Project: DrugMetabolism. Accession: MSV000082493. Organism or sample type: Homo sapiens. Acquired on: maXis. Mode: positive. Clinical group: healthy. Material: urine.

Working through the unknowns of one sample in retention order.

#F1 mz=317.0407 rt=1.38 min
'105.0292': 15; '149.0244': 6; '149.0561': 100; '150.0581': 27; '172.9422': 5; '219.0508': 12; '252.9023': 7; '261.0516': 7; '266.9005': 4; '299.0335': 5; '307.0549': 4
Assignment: Candidate ion formulas, none certain: C6H15N4O7P2+ (score 0.11, explains 77%). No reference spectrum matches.

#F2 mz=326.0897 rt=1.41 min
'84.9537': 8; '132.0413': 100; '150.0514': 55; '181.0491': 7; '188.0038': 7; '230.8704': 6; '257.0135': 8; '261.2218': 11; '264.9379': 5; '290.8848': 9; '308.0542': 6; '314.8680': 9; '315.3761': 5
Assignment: Best ion formula, uncertain: C14H16NO8+. A better scan would help confirm this.
Peak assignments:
- 181.0491 C9H9O4+

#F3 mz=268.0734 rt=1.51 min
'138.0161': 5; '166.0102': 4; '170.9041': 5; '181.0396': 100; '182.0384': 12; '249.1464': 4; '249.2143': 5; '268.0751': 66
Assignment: Tentatively COc1ccc2nc(SCC(N)C(=O)O)[nH]c2c1 (C11H13N3O3S, [M+H]+). A better scan would help confirm this.
Chance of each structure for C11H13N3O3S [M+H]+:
- 66% COc1ccc2nc(SCC(N)C(=O)O)[nH]c2c1
- 34% something else
Peak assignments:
- 182.0384 C7H8N3OS+ (C4H6O2 lost)
- 268.0751 C11H14N3O3S+ (precursor)

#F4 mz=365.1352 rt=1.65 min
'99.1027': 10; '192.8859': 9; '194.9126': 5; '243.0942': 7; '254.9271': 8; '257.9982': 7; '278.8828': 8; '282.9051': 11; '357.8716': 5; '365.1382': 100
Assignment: Best ion formula, uncertain: C20H22NaO5+. This ion alone may not settle the call.

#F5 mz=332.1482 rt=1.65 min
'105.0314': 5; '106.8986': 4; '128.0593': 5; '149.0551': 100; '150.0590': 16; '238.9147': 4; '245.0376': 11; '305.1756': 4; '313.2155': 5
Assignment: Best ion formula, uncertain: C18H22NO5+. A better scan would help confirm this. Some main peaks are unassigned, so the spectrum may be mixed.

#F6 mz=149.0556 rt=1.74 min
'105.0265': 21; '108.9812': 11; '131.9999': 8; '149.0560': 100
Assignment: Best ion formula, uncertain: C7H10NaO2+. A better scan would help confirm this.

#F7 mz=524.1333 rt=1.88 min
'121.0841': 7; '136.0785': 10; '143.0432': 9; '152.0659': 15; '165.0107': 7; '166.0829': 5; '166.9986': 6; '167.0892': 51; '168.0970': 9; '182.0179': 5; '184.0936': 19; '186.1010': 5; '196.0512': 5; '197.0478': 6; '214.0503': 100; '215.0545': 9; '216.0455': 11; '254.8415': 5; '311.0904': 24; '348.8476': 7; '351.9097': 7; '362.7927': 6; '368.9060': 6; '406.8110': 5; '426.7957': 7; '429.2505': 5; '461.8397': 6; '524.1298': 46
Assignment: Small ions: 143.0432 C5H7N2O3+, 121.0841 C5H13O3+. Candidate ion formulas, none certain: C22H26N3O10S+ (score 0.08, explains 79%). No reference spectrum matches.

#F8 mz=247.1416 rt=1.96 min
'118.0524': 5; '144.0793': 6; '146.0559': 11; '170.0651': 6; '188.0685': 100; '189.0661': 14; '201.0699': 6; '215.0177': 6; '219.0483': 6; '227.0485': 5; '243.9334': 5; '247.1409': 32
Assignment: The ion is C14H19N2O2+. A better scan would help confirm this.
Peak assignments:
- 144.0793 C10H10N+
- 188.0685 C11H10NO2+ (C3H9N lost)
- 189.0661 C10H9N2O2+ (C4H10 lost)
- 247.1409 C14H19N2O2+ (precursor)

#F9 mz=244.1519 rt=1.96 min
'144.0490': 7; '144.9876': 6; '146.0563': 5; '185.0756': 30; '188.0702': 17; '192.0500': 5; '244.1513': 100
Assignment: Best ion formula, uncertain: C12H22NO4+. A better scan would help confirm this.

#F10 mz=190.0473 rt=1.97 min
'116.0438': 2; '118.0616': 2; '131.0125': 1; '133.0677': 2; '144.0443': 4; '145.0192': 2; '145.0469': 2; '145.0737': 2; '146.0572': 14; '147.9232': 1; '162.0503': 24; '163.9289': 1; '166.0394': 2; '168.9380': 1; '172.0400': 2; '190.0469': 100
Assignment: Losses from the precursor: CO2 to 146.0572. Candidate ion formulas, none certain: C8H9NNaO3+ (score 0.11, explains 42%). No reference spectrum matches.

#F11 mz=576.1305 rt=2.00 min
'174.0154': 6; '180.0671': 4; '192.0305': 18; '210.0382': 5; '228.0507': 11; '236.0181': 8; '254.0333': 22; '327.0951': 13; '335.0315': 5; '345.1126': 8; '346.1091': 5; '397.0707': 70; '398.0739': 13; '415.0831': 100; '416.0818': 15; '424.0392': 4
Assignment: Candidate ion formulas, none certain: C30H26NO9S+ (score 0.12, explains 100%). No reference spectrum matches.

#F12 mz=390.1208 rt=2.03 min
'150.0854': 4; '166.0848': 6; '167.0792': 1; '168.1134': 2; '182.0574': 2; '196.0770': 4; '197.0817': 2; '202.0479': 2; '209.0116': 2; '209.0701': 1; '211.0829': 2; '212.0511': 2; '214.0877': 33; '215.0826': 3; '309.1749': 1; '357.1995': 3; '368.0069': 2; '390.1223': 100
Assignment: Ion C16H24NO8S+, likely [M]+ of C16H24NO8S; structure open. Class: Cinnamic acids and derivatives. A better scan would help confirm this.
Chance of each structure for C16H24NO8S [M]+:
- 12% COc1cc(C=CC(=O)OCC[N+](C)(C)C)cc(OC)c1OS(=O)(=O)O (in silico)
- 88% something else
Peak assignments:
- 166.0848 C9H12NO2+
- 196.0770 C10H14NOS+
- 202.0479 C11H8NO3+
- 209.0116 C6H9O6S+
- 212.0511 C13H10NS+
- 214.0877 C10H16NO2S+
- 390.1223 C16H24NO8S+ (precursor)

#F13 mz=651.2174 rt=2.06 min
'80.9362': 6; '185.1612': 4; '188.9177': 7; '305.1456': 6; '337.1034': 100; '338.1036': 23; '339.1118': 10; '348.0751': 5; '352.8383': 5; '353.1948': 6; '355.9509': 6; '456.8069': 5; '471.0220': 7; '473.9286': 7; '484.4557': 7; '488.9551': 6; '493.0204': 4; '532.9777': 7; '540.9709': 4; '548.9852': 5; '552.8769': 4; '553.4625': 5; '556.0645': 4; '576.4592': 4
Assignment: The ion is C36H36NaO10+. A better scan would help confirm this.

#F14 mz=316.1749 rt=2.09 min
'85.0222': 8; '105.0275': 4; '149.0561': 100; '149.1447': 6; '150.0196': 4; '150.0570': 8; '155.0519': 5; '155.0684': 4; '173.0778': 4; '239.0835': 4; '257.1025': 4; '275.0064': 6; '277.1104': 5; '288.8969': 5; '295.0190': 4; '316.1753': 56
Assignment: Best ion formula, uncertain: C15H26NO6+. Some main peaks are unassigned, so the spectrum may be mixed.

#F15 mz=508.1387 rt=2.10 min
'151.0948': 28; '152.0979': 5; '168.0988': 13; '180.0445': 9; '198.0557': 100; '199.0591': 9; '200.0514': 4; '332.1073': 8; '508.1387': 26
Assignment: Best ion formula, uncertain: C22H26N3O9S+.
Chance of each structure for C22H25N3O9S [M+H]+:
- 14% COc1c(C)cnc(CS(=O)c2nc3ccc(OC4OC(C(=O)O)C(O)C(O)C4O)cc3[nH]2)c1C (in silico)
- 86% something else
Peak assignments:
- 151.0948 C6H15O4+
- 168.0988 C4H14N3O4+

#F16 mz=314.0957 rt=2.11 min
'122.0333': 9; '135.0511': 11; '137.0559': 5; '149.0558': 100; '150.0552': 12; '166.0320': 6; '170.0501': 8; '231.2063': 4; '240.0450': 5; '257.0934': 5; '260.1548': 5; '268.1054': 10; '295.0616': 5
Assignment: Best ion formula, uncertain: C16H16N3O2S+. This ion alone may not settle the call. Some main peaks are unassigned, so the spectrum may be mixed.

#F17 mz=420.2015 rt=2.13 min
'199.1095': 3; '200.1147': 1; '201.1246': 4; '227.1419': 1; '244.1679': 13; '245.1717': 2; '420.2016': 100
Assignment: Tentatively O=C(O)C1OC(Oc2ccc3c(c2)C24CCCCC2C(C3)NCC4)C(O)C(O)C1O or a related isomer (C22H29NO7, [M+H]+). Class: Morphinans.
Chance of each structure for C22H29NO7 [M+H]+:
- 68% O=C(O)C1OC(Oc2ccc3c(c2)C24CCCCC2C(C3)NCC4)C(O)C(O)C1O
- 4% O=C(O)C1OC(Oc2ccc3c(c2)C24CCNC(CC2)CC4CC3)C(O)C(O)C1O
- 28% something else
Peak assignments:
- 199.1095 C14H15O+
- 201.1246 C14H17O+
- 227.1419 C16H19O+
- 244.1679 C16H22NO+
- 420.2016 C22H30NO7+ (precursor)

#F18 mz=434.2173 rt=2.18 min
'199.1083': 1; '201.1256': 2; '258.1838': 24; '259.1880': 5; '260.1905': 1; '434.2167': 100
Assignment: Tentatively dextrorphan O-glucuronide, CN1CCC23CCCCC2C1Cc1ccc(OC2OC(C(=O)O)C(O)C(O)C2O)cc13 or a related isomer (C23H31NO7, [M+H]+). Class: Morphinans.
Chance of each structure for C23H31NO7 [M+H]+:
- 68% dextrorphan O-glucuronide, CN1CCC23CCCCC2C1Cc1ccc(OC2OC(C(=O)O)C(O)C(O)C2O)cc13
- 3% C[N+]1(C2OC(C(=O)[O-])C(O)C(O)C2O)CCC23CCCCC2C1Cc1ccc(O)cc13 (in silico)
- 29% something else
Peak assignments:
- 201.1256 C14H17O+
- 258.1838 C17H24NO+
- 434.2167 C23H32NO7+ (precursor)

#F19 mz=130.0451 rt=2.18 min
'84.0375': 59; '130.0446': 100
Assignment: Best ion formula, uncertain: C6H6F2N+. A better scan would help confirm this.
